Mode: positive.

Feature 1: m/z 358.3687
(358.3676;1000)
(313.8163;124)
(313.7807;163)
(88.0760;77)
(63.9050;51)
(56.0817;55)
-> Tentative composition C22H48NO2+. Elutes at 5.5 min.

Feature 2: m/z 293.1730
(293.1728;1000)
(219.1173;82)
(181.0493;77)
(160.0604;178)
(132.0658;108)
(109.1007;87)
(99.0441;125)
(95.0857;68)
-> Tentative composition C15H26NaO4+. This scan alone may not settle the call. Elutes at 5.6 min.

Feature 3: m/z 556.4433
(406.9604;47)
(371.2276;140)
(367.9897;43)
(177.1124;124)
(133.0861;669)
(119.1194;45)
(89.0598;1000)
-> Likely Octaethylene glycol monododecyl ether, CCCCCCCCCCCCOCCOCCOCCOCCOCCOCCOCCOCCO or a close isomer (C28H58O9, [M+NH4]+). Class: Organooxygen compounds. Confidence 0.74. Elutes at 5.6 min.
Candidates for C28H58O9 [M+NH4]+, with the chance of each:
- 0.74 Octaethylene glycol monododecyl ether, CCCCCCCCCCCCOCCOCCOCCOCCOCCOCCOCCOCCO
- 0.26 not listed
Fragment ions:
- 371.2276 = C16H35O9+
- 177.1124 = C8H17O4+
- 133.0861 = C6H13O3+
- 89.0598 = C4H9O2+

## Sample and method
Organism: Homo sapiens
Acquired on: Q Exactive
Clinical group: osteoarthritis
Material: plasma
Data set: 05122022 Osteoarthritis plasma
MassIVE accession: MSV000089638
